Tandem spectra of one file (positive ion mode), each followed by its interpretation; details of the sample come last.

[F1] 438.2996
44.0502 912 C2H6N+
84.0808 28
137.1308 25
155.0103 77 C3H8O5P+
266.2836 999 C18H36N+
267.2875 65
284.2946 411 C18H38NO+
285.2966 27
364.2600 85 C18H39NO4P+
420.2865 195 C21H43NO5P+
421.2893 29
438.2968 275 C21H45NO6P+ (precursor)
Annotation: Likely the lipid LPE O-16:1 (C21H44NO6P, [M+H]+). Estimated probability 0.75.

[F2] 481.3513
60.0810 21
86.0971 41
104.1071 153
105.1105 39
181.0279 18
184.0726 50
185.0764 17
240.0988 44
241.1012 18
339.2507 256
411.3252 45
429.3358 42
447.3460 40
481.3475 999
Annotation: Fragments with one fitting formula: 104.1071 C5H14NO+, 60.0810 C3H10N+. No confident formula. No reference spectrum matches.

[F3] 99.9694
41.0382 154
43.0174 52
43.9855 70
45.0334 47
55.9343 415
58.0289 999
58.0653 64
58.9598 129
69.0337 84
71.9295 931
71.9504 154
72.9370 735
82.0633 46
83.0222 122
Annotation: No confident formula. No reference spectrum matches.

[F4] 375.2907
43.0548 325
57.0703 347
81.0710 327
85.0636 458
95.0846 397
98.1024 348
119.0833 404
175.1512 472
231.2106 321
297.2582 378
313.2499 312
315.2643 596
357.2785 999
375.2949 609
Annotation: Mass differences fit H2O to 357.2785. Fragments with one fitting formula: 57.0703 C4H9+, 43.0548 C3H7+. No confident formula. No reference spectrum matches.

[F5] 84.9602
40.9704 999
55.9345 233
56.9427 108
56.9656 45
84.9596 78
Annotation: Likely inorganic or metal-containing ion. Estimated probability 0.80.

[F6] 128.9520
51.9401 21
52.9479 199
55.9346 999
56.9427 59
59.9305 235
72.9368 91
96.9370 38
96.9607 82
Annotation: Likely inorganic or metal-containing ion. Estimated probability 0.80.

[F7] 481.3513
83.0854 12 C6H11+
104.1065 49
109.1013 14 C8H13+
184.0707 7
209.1167 11 C12H17O3+
317.2445 9
321.2403 13 C18H34NaO3+
339.2499 257 C18H36NaO4+
340.2525 12
341.3044 118 C21H41O3+
419.3164 11
445.3286 8
463.3080 7
481.3495 999 C26H50NaO6+ (precursor)
Annotation: Ion formula probably C26H50NaO6+. This spectrum alone may not be enough to confirm it. Estimated probability 0.51.

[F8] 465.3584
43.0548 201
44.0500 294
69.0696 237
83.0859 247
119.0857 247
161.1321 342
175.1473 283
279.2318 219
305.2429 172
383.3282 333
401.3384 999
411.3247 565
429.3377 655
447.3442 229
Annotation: Ion formula C28H49O5+; adduct and structure open.

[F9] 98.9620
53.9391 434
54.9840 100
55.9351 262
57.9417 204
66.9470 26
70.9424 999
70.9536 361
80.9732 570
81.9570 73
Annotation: Likely inorganic or metal-containing ion. Estimated probability 0.80.

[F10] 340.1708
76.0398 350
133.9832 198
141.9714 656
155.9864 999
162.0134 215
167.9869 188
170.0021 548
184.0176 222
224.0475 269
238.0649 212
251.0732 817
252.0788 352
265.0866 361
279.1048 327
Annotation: Fragments with one fitting formula: 76.0398 C2H6NO2+. No confident formula. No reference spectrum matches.

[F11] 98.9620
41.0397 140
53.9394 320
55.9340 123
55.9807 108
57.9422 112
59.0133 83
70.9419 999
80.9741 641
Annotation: Likely inorganic or metal-containing ion. Estimated probability 0.80.

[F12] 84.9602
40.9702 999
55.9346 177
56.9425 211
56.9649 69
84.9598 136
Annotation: Likely inorganic or metal-containing ion. Estimated probability 0.80.

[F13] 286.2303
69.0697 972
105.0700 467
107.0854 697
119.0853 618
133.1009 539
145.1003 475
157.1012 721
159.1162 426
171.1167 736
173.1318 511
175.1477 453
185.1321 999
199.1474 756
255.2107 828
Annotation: Fragments with one fitting formula: 69.0697 C5H9+. No confident formula. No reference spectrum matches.

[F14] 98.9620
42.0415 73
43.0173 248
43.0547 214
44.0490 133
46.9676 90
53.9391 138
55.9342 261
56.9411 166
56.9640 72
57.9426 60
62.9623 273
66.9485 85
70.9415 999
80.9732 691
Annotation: Likely inorganic or metal-containing ion. Estimated probability 0.80.

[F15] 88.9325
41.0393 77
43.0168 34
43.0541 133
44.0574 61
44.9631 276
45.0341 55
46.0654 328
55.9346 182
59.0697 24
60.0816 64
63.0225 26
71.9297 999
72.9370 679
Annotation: Likely iron adduct ion: FeHO2+. Estimated probability 0.97.

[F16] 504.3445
86.0964 131 C5H12N+
104.1070 678 C5H14NO+
146.9815 21
445.2686 999 C21H43NaO6P+
446.2724 92
504.3419 397 C24H52NNaO6P+ (precursor)
Annotation: Tentatively the lipid LPC O-16:0 (C24H52NO6P, [M+Na]+). Estimated probability 0.64.

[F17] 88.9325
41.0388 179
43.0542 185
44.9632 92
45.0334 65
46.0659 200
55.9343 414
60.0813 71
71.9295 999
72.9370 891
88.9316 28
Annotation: Likely inorganic or metal-containing ion. Estimated probability 0.80.

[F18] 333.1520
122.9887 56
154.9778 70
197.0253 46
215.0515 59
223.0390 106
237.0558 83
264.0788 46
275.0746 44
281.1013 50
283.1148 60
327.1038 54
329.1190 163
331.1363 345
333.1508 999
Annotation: No confident formula. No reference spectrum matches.

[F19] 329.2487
67.0545 227 C5H7+
81.0699 193 C6H9+
91.0540 291 C7H7+
93.0695 194 C7H9+
105.0703 226 C8H9+
107.0852 247 C8H11+
117.0700 595 C9H9+
131.0850 269 C10H11+
143.0856 194 C11H11+
145.1024 244
171.1168 193 C13H15+
215.1792 192 C16H23+
311.2350 191
329.2473 999 C22H33O2+ (precursor)
Annotation: Likely the lipid FA 22:5;O (C22H34O3, [M+H-H2O]+). Estimated probability 0.80.

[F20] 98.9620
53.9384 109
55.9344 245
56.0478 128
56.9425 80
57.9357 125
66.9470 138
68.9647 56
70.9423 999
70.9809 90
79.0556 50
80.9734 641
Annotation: Likely inorganic or metal-containing ion. Estimated probability 0.80.

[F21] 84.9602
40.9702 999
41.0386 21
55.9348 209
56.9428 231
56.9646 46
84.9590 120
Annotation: Likely inorganic or metal-containing ion. Estimated probability 0.80.

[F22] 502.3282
86.0965 115 C5H12N+
104.1069 912 C5H14NO+
105.1105 24
443.2529 999 C21H41NaO6P+
444.2562 76
459.2475 24
502.3260 329 C24H50NNaO6P+ (precursor)
Annotation: Ion C24H50NNaO6P+, likely [M+Na]+ of C24H50NO6P; structure open. Estimated probability 1.00.

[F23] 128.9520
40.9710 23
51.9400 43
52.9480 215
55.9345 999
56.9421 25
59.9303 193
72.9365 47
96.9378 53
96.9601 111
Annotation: Likely inorganic or metal-containing ion. Estimated probability 0.80.

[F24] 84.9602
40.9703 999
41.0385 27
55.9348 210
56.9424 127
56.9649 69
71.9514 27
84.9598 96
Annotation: Likely inorganic or metal-containing ion. Estimated probability 0.80.

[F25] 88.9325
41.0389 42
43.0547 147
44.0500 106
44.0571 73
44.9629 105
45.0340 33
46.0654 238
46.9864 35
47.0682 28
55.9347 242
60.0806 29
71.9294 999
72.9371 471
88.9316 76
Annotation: Likely iron adduct ion: FeHO2+. Estimated probability 0.97.

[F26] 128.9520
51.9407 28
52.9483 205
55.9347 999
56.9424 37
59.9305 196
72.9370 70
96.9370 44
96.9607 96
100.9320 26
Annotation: Likely inorganic or metal-containing ion. Estimated probability 0.80.

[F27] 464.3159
44.0500 999 C2H6N+
142.0252 31
155.0112 45 C3H8O5P+
173.0212 36
292.2999 823 C20H38N+
293.3031 76
310.3094 471 C20H40NO+
311.3128 32
387.3255 25
390.2739 106
429.3354 60
446.3023 252 C23H45NO5P+
447.3435 53
464.3135 520 C23H47NO6P+ (precursor)
Annotation: Likely the lipid LPE O-18:2 (C23H46NO6P, [M+H]+). Estimated probability 0.80.

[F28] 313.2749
43.0546 407 C3H7+
57.0338 359 C3H5O+
57.0700 999 C4H9+
67.0550 108 C5H7+
69.0699 246 C5H9+
71.0861 667 C5H11+
81.0700 174 C6H9+
83.0853 194 C6H11+
85.1013 484 C6H13+
95.0859 256 C7H11+
97.1003 83 C7H13+
109.1007 154 C8H13+
257.2464 73 C16H33O2+
313.2737 261 C19H37O3+ (precursor)
Annotation: Likely the lipid MG 16:0 (C19H38O4, [M+H-H2O]+). Estimated probability 0.83.

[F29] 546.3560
86.0963 215 C5H12N+
104.1067 45 C5H14NO+
146.9815 589 C2H5NaO4P+
341.3042 232 C21H41O3+
342.3083 22
487.2788 999 C23H45NaO7P+
488.2812 103
546.3523 806 C26H54NNaO7P+ (precursor)
Annotation: Ion C26H54NNaO7P+, likely [M+Na]+ of C26H54NO7P; structure open. Class: Glycerophospholipids. Estimated probability 0.97.

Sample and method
Organism: Homo sapiens
Acquired on: 6545 Q-TOF LC/MS
Dose: 10 uL injection
Study: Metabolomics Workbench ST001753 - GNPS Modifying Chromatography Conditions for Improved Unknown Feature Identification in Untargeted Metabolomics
